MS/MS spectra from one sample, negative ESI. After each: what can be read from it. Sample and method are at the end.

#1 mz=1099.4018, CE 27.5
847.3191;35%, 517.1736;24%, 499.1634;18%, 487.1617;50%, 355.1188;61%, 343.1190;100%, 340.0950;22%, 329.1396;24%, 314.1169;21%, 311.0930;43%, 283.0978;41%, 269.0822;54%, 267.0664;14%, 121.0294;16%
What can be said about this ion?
Best ion formula, uncertain: C54H67O24-.
Assigned peaks: m/z 121.0294 C7H5O2- | m/z 267.0664 C16H11O4- | m/z 269.0822 C16H13O4- | m/z 283.0978 C17H15O4- | m/z 311.0930 C18H15O5- | m/z 314.1169 C18H18O5-• | m/z 329.1396 C19H21O5- | m/z 340.0950 C19H16O6-• | m/z 343.1190 C19H19O6- | m/z 355.1188 C20H19O6- | m/z 487.1617 C25H27O10- | m/z 499.1634 C26H27O10- | m/z 517.1736 C26H29O11- | m/z 847.3191 C45H51O16-

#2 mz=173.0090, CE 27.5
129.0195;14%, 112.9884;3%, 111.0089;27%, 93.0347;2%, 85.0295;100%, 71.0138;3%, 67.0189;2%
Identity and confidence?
Likely Aconitic acid, O=C(O)C=C(CC(=O)O)C(=O)O (C6H6O6, [M-H]-). Class: Carboxylic acids and derivatives.
Assigned peaks: m/z 85.0295 C4H5O2- (C2O4 lost) | m/z 111.0089 C5H3O3- (CH2O3 lost) | m/z 129.0195 C5H5O4- (CO2 lost)
Possible structures for C6H6O6 [M-H]- (probability): Aconitic acid, O=C(O)C=C(CC(=O)O)C(=O)O, p=88% | not listed, p=12%

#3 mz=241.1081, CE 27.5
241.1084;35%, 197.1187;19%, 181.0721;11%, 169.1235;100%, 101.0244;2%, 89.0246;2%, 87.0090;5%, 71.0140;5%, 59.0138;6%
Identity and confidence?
Tentatively the lipid FA 12:3;O3 (C12H18O5, [M-H]-).
Assigned peaks: m/z 59.0138 C2H3O2- | m/z 71.0140 C3H3O2- | m/z 87.0090 C3H3O3- | m/z 169.1235 C10H17O2- (C2O3 lost) | m/z 197.1187 C11H17O3- (CO2 lost) | m/z 241.1084 precursor

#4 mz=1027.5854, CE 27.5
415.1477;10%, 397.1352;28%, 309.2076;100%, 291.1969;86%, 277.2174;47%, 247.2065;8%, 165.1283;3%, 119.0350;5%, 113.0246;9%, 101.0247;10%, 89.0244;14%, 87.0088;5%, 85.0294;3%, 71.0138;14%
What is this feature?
Small ions: 119.0350 C4H7O4-, 113.0246 C5H5O3-, 101.0247 C4H5O3-, 89.0244 C3H5O3-, 87.0088 C3H3O3-, 71.0138 C3H3O2-. No confident formula. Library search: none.

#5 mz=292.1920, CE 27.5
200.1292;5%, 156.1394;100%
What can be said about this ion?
Likely Nonivamide, CCCCCCCCC(=O)NCc1ccc(O)c(OC)c1 (C17H27NO3, [M-H]-). Class: Phenols.
Assigned peaks: m/z 156.1394 C9H18NO- | m/z 200.1292 C10H18NO3- (C7H8 lost)
Possible structures for C17H27NO3 [M-H]- (probability): Nonivamide, CCCCCCCCC(=O)NCc1ccc(O)c(OC)c1, p=73% | Nordihydrocapsaicin, COc1cc(CNC(=O)CCCCCC(C)C)ccc1O, p=16% | not listed, p=11%

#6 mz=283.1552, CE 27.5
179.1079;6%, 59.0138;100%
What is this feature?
C15H23O5-; most likely C15H24O5 as [M-H]-. No structure assigned.
Assigned peaks: m/z 59.0138 C2H3O2- | m/z 179.1079 C11H15O2-

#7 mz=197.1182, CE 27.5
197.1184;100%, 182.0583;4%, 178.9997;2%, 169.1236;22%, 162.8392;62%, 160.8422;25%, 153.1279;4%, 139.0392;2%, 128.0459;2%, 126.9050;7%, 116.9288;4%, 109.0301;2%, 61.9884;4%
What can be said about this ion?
Losses from the precursor: CO to 169.1236. Small ions: 169.1236 C10H17O2-. No confident formula. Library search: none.

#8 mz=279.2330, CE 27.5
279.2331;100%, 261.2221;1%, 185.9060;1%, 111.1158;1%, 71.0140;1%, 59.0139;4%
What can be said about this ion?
C18H31O2-; most likely C18H32O2 as [M-H]-. No structure assigned.
Assigned peaks: m/z 59.0139 C2H3O2- | m/z 71.0140 C3H3O2- | m/z 261.2221 C18H29O- (H2O lost) | m/z 279.2331 precursor

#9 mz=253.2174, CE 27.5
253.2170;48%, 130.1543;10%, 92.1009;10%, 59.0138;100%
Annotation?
C16H29O2-; most likely C16H30O2 as [M-H]-. No structure assigned.
Assigned peaks: m/z 59.0138 C2H3O2- | m/z 253.2170 precursor
Possible structures for C16H30O2 [M-H]- (probability): 11Z-Tetradecenyl acetate, CCC=CCCCCCCCCCCOC(C)=O, p=30% | 12-methyltridec-11-enyl acetate, CC(=O)OCCCCCCCCCCC=C(C)C, p=4% | not listed, p=66%

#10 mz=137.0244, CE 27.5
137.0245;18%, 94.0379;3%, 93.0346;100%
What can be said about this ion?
Tentatively Salicylic acid, O=C(O)c1ccccc1O (C7H6O3, [M-H]-).
Assigned peaks: m/z 93.0346 C6H5O- (CO2 lost) | m/z 137.0245 precursor
Possible structures for C7H6O3 [M-H]- (probability): Salicylic acid, O=C(O)c1ccccc1O, p=52% | 4-Hydroxybenzoic acid, O=C(O)c1ccc(O)cc1, p=18% | O=C(O)C1=CC(=CO)C=C1, p=5% | not listed, p=25%

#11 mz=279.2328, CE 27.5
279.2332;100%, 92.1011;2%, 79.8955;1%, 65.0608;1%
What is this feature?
Ion formula C18H31O2-; adduct and structure open.

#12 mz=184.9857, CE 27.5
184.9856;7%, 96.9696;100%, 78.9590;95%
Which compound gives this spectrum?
Tentatively 3-phosphoglyceric acid, O=C(O)C(O)COP(=O)(O)O (C3H7O7P, [M-H]-).
Assigned peaks: m/z 78.9590 O3P- | m/z 96.9696 H2O4P- (C3H4O3 lost) | m/z 184.9856 precursor
Possible structures for C3H7O7P [M-H]- (probability): 3-phosphoglyceric acid, O=C(O)C(O)COP(=O)(O)O, p=59% | 2-phosphoglyceric acid, O=C(O)C(CO)OP(=O)(O)O, p=22% | phosphono 2,3-dihydroxypropanoate, O=C(OP(=O)(O)O)C(O)CO, p=3% | not listed, p=16%

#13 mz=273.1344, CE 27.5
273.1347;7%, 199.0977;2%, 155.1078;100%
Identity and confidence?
Tentatively the lipid MG 10:2;O2 (C13H22O6, [M-H]-).
Assigned peaks: m/z 155.1078 C9H15O2- | m/z 273.1347 precursor

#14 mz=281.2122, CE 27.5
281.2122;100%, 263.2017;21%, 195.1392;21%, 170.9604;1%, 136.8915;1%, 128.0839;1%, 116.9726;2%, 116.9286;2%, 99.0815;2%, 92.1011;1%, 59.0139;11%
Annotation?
Tentatively the lipid FA 17:2;O (C17H30O3, [M-H]-).
Assigned peaks: m/z 59.0139 C2H3O2- | m/z 99.0815 C6H11O- | m/z 195.1392 C12H19O2- (C5H10O lost) | m/z 263.2017 C17H27O2- (H2O lost) | m/z 281.2122 precursor

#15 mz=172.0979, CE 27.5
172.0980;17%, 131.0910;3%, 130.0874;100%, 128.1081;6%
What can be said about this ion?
Tentatively N-acetyl-l-leucine, CC(=O)NC(CC(C)C)C(=O)O or a related isomer (C8H15NO3, [M-H]-).
Assigned peaks: m/z 128.1081 C7H14NO- (CO2 lost) | m/z 130.0874 C6H12NO2- (C2H2O lost) | m/z 172.0980 precursor
Possible structures for C8H15NO3 [M-H]- (probability): N-acetyl-l-leucine, CC(=O)NC(CC(C)C)C(=O)O, p=52% | N-Acetyl-allo-isoleucine, CCC(C)C(NC(C)=O)C(=O)O, p=19% | not listed, p=29%

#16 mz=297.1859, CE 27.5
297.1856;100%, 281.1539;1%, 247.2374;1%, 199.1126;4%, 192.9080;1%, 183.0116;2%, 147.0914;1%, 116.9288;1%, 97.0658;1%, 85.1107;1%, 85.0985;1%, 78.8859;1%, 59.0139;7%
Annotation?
C20H25O2-; most likely C20H26O2 as [M-H]-. No structure assigned.
Assigned peaks: m/z 59.0139 C2H3O2- | m/z 97.0658 C6H9O- | m/z 199.1126 C14H15O- (C6H10O lost) | m/z 281.1539 C19H21O2- (CH4 lost) | m/z 297.1856 precursor

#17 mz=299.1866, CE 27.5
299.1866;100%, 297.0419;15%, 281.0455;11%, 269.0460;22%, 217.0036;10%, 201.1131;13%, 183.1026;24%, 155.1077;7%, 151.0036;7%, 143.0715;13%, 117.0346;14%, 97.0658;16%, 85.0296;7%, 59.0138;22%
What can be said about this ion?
Tentatively the lipid FA 16:2;O3 (C16H28O5, [M-H]-).
Assigned peaks: m/z 59.0138 C2H3O2- | m/z 85.0296 C4H5O2- | m/z 97.0658 C6H9O- | m/z 117.0346 C8H5O- | m/z 143.0715 C7H11O3- | m/z 155.1077 C9H15O2- | m/z 183.1026 C10H15O3- | m/z 201.1131 C10H17O4- (C6H10O lost) | m/z 299.1866 precursor

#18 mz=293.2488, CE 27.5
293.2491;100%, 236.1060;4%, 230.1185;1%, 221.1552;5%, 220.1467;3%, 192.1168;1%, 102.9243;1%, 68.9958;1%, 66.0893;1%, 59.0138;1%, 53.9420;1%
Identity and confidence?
Best ion formula, uncertain: C19H33O2-.

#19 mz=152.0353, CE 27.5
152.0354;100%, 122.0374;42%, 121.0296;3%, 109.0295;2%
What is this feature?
C7H6NO3-; most likely C7H7NO3 as [M-H]-. No structure assigned.

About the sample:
Organism listed for the study: Cycas revoluta
Mass spectrometer: Q Exactive
Project: Reference metabolome of Cycas revoluta, several tissues, redundant spectra removed
